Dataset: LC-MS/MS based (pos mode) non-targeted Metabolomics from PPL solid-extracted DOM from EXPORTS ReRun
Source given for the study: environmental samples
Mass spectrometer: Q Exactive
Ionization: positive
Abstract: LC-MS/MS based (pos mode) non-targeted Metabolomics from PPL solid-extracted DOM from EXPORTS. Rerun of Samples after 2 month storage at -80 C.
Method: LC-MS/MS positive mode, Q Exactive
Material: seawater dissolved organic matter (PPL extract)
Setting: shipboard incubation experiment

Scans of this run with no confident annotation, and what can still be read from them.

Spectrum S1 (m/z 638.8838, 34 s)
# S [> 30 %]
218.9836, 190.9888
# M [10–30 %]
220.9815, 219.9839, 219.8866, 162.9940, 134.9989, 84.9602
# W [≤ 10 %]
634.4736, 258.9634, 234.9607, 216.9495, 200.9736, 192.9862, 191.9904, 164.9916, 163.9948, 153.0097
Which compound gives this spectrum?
Reads as inorganic or metal-containing ion.

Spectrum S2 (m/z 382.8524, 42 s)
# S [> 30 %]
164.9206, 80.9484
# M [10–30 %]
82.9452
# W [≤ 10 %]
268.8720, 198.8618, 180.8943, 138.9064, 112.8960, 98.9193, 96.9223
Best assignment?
Reads as inorganic or metal-containing ion.

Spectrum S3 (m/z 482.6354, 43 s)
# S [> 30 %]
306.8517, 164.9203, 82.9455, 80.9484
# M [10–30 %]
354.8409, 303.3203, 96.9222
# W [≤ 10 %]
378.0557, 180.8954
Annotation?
Reads as inorganic or metal-containing ion.

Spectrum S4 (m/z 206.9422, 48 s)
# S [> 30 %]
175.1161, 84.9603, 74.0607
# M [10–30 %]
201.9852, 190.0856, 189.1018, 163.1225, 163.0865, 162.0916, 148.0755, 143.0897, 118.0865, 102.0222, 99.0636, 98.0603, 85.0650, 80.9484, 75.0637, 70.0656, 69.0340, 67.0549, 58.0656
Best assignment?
No confident match or formula.

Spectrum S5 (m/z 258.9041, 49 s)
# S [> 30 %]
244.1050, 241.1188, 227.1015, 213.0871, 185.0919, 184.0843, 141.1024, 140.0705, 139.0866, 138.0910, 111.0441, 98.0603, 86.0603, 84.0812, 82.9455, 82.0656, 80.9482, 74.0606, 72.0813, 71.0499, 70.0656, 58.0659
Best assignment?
No confident match or formula.

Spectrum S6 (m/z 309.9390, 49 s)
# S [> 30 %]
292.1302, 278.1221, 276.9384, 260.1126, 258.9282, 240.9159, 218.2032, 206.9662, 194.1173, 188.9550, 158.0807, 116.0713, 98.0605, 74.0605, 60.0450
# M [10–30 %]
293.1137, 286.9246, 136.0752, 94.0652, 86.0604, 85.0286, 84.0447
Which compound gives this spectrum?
Small ions: 98.0605 C5H8NO+, 94.0652 C6H8N+, 86.0604 C4H8NO+, 85.0286 C4H5O2+, 84.0447 C4H6NO+, 74.0605 C3H8NO+, 60.0450 C2H6NO+. Often a marker: 84.0447 (glutamate or glutamine fragment); isomers are possible.

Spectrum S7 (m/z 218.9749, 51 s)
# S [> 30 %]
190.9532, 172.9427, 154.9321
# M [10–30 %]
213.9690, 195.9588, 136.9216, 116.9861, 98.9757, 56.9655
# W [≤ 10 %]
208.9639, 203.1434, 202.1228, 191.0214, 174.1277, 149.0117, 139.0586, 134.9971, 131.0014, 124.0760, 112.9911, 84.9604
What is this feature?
Reads as inorganic or metal-containing ion.

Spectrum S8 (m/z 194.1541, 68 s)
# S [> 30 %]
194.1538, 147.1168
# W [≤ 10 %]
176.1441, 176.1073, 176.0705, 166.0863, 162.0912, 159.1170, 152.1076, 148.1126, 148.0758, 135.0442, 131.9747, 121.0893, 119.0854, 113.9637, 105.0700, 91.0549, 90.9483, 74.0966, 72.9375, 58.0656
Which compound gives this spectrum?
Likely formula C12H19NO ([M+H]+, ion C12H20NO+).
Possible structures for C12H19NO [M+H]+ (probability): 3-amino-1-(4-propan-2-ylphenyl)propan-1-ol, CC(C)c1ccc(C(O)CCN)cc1 0.12 | something else 0.88
Fragment ions: m/z 58.0656 C3H8N+ | m/z 105.0700 C8H9+ | m/z 119.0854 C9H11+ | m/z 121.0893 C8H11N+• | m/z 147.1168 C11H15+ | m/z 159.1170 C12H15+ | m/z 194.1538 C12H20NO+ precursor

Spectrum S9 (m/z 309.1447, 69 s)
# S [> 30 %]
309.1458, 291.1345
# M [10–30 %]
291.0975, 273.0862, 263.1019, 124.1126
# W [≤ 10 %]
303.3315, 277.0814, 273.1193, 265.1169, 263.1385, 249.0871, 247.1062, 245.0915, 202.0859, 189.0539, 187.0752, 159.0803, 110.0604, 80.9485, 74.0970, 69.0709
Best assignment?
Ion formula probably C15H21N2O5+. The call may need more than this one scan.

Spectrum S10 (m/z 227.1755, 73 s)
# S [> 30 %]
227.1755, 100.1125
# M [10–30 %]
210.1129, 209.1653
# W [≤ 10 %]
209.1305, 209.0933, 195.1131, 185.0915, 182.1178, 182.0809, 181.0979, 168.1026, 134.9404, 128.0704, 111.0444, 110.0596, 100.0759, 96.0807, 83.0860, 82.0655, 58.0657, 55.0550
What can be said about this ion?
Likely formula C12H22N2O2 ([M+H]+, ion C12H23N2O2+).
Possible structures for C12H22N2O2 [M+H]+ (probability): 1,8-diazacyclotetradecane-2,7-dione, O=C1CCCCC(=O)NCCCCCCN1 0.39 | something else 0.61
Fragment ions: m/z 55.0550 C4H7+ | m/z 58.0657 C3H8N+ | m/z 83.0860 C6H11+ | m/z 96.0807 C6H10N+ | m/z 100.0759 C5H10NO+ | m/z 100.1125 C6H14N+ | m/z 110.0596 C6H8NO+ | m/z 111.0444 C6H7O2+ | m/z 128.0704 C6H10NO2+ | m/z 168.1026 C9H14NO2+ | m/z 182.1178 C10H16NO2+ | m/z 209.1653 C12H21N2O+ | m/z 227.1755 C12H23N2O2+ precursor

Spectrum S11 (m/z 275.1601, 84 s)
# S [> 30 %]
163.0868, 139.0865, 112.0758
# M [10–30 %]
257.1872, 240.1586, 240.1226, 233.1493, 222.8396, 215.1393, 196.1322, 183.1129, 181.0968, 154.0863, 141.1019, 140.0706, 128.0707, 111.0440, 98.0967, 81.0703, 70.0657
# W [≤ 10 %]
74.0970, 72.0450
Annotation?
Likely formula C12H22N2O5 ([M+H]+, ion C12H23N2O5+).
Fragment ions: m/z 70.0657 C4H8N+ | m/z 72.0450 C3H6NO+ | m/z 74.0970 C4H12N+ | m/z 81.0703 C6H9+ | m/z 98.0967 C6H12N+ | m/z 111.0440 C6H7O2+ | m/z 112.0758 C6H10NO+ | m/z 128.0707 C6H10NO2+ | m/z 139.0865 C7H11N2O+ | m/z 140.0706 C7H10NO2+ | m/z 141.1019 C7H13N2O+ | m/z 154.0863 C8H12NO2+ | m/z 163.0868 C9H11N2O+ | m/z 181.0968 C9H13N2O2+ | m/z 183.1129 C9H15N2O2+ | m/z 215.1393 C10H19N2O3+ | m/z 233.1493 C10H21N2O4+

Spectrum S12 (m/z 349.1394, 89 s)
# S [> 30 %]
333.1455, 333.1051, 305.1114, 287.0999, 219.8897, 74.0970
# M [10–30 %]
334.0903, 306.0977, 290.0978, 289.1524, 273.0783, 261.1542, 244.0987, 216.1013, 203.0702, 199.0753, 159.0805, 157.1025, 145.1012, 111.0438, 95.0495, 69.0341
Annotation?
Small ions: 159.0805 C11H11O+, 145.1012 C11H13+, 95.0495 C6H7O+, 74.0970 C4H12N+, 69.0341 C4H5O+.

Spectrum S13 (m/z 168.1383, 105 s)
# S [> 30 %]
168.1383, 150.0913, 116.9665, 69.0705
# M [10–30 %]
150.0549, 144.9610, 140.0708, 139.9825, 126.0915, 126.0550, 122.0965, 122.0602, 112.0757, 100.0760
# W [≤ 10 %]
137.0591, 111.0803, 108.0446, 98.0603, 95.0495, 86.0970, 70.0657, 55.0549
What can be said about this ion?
Ion formula probably C10H18NO+.
Fragment ions: m/z 55.0549 C4H7+ | m/z 69.0705 C5H9+ | m/z 70.0657 C4H8N+ | m/z 86.0970 C5H12N+ | m/z 95.0495 C6H7O+ | m/z 98.0603 C5H8NO+ | m/z 100.0760 C5H10NO+ | m/z 111.0803 C7H11O+ | m/z 112.0757 C6H10NO+ | m/z 122.0965 C8H12N+ | m/z 126.0915 C7H12NO+ | m/z 168.1383 C10H18NO+ precursor

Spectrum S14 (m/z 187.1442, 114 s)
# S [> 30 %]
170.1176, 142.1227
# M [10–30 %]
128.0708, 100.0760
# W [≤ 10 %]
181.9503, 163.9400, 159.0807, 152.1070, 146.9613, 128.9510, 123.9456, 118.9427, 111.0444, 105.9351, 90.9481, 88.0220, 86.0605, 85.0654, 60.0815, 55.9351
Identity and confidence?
Tentatively N'-propylhexanediamide, CCCNC(=O)CCCCC(N)=O (C9H18N2O2, [M+H]+). Class: Fatty Acyls.
Possible structures for C9H18N2O2 [M+H]+ (probability): N'-propylhexanediamide, CCCNC(=O)CCCCC(N)=O 0.57 | something else 0.43
Fragment ions: m/z 60.0815 C3H10N+ | m/z 85.0654 C5H9O+ | m/z 86.0605 C4H8NO+ | m/z 100.0760 C5H10NO+ | m/z 128.0708 C6H10NO2+ | m/z 142.1227 C8H16NO+ | m/z 170.1176 C9H16NO2+

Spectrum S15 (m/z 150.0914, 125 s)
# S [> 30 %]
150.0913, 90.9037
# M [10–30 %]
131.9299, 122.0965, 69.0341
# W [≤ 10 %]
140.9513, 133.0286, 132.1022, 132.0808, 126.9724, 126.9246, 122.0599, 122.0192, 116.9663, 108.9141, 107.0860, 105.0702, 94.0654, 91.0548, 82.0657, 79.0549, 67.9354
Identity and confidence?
Ion formula probably C9H12NO+.
